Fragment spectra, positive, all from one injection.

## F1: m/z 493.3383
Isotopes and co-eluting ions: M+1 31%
72.0809  13 C4H10N+ | 97.0761  8 C5H9N2+ | 110.0714  5 C5H8N3+ | 114.1027  100 C5H12N3+ | 148.1122  3 | 162.1273  5 C11H16N+ | 201.1242  2 | 336.2534  8 C20H34NO3+ | 372.2892  3 | 390.3000  46 C24H40NO3+ | 407.3230  2 | 431.3396  3 | 432.3276  5 | 449.3494  92 C25H45N4O3+
Identity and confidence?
Best ion formula, uncertain: C26H45N4O5+. Observed at 550 s. CE 32.

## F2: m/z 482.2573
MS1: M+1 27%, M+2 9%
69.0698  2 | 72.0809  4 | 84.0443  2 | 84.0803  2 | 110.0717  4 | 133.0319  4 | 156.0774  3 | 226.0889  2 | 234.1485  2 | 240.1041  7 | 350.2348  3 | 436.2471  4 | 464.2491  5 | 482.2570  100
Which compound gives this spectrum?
Low-mass fragments fit 110.0717 C5H8N3+, 84.0803 C5H10N+, 84.0443 C4H6NO+, 72.0809 C4H10N+, 69.0698 C5H9+. No formula scored well. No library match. Observed at 550 s. CE 32.

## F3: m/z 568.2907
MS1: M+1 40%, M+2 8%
107.0492  2 C7H7O+ | 110.0715  2 | 119.0487  2 C8H7O+ | 121.0646  4 C8H9O+ | 123.0440  3 C7H7O2+ | 136.0758  1 C8H10NO+ | 142.0592  1 | 147.0439  1 C9H7O2+ | 358.2348  1 | 404.2429  2 C23H34NO5+ | 504.2848  1 | 522.2873  7 C31H40NO6+ | 550.2806  2 C32H40NO7+ | 568.2911  100 C32H42NO8+ precursor
Identity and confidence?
Best ion formula, uncertain: C32H42NO8+. Observed at 550 s. CE 32.

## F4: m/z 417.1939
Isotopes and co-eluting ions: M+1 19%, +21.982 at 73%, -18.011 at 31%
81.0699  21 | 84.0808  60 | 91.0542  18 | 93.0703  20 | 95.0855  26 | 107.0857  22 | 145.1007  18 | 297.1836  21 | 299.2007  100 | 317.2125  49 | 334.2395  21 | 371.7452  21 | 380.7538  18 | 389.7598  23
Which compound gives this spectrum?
Low-mass fragments fit 107.0857 C8H11+, 95.0855 C7H11+, 93.0703 C7H9+, 91.0542 C7H7+, 84.0808 C5H10N+, 81.0699 C6H9+. Ranked ion formulas (unconfirmed): C23H30ClN2O3+ (score 0.11, explains 73%). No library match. Observed at 552 s. CE 32.

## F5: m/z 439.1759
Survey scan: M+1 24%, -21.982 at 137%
81.0698  2 | 84.0806  3 | 110.0721  4 C5H8N3+ | 217.0341  3 | 339.1901  16 C15H25N5O4+• | 341.2081  3 | 357.2035  100 C18H25N6O2+ | 359.2207  9 C18H27N6O2+ | 371.1516  3 | 375.2124  8 | 389.1733  2 | 403.1190  7 | 407.1182  4 | 421.1466  3
What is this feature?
Best ion formula, uncertain: C18H27N6O5S+. Another ion of the same compound would help confirm this. Observed at 552 s. CE 32.

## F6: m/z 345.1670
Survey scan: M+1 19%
301.1723  1 | 327.1562  3 C18H24NaO4+ | 345.1671  100 C18H26NaO5+ precursor
Which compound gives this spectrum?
Ion C18H26NaO5+, likely [M+Na]+ of C18H26O5; structure open. Another ion of the same compound would help confirm this. Observed at 552 s. CE 32.

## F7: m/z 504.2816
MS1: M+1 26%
105.0699  2 | 152.0569  100 C5H6N5O+ | 178.0724  4 C7H8N5O+ | 299.2010  3 | 468.2611  8 C25H34N5O4+ | 486.2718  29 C25H36N5O5+ | 504.2822  13 C25H38N5O6+ precursor
What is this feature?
Ion C25H38N5O6+, likely [M+H]+ of C25H37N5O6; structure open. Observed at 552 s. CE 32.
Chance of each structure for C25H37N5O6 [M+H]+: O=C(CCCCCCC1C(=O)CC(O)C1C=CC(O)CCCCCO)Nc1nc2[nH]cnc2c(=O)[nH]1 (in silico) 14%; other 86%

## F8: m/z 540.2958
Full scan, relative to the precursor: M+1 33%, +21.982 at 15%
60.0287  3 | 107.0491  4 C7H7O+ | 119.0492  2 C8H7O+ | 121.0646  2 C8H9O+ | 123.0444  3 C7H7O2+ | 132.0802  2 C9H10N+ | 136.0761  1 C8H10NO+ | 226.1213  2 | 258.1054  2 | 272.1272  9 | 376.2491  2 C22H34NO4+ | 494.2902  5 C30H40NO5+ | 522.2857  5 C31H40NO6+ | 540.2964  100 C31H42NO7+ precursor
Best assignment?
Best ion formula, uncertain: C31H42NO7+. Observed at 553 s. CE 32.

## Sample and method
Sample origin: Homo sapiens
Mass spectrometer: Thermo Q Exactive HF-X Orbitrap
Study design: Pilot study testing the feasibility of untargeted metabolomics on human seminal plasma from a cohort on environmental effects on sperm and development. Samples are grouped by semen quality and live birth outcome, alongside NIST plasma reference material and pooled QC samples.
Clinical group: low semen quality
Birth outcome: Not-live birth
Material: seminal plasma
Run details: seminal quality: LSQ; chromatography: Reversed phase; Acquity UPLC HSS T3 C18 (100 x 2.1mm, 1.8um)
Title: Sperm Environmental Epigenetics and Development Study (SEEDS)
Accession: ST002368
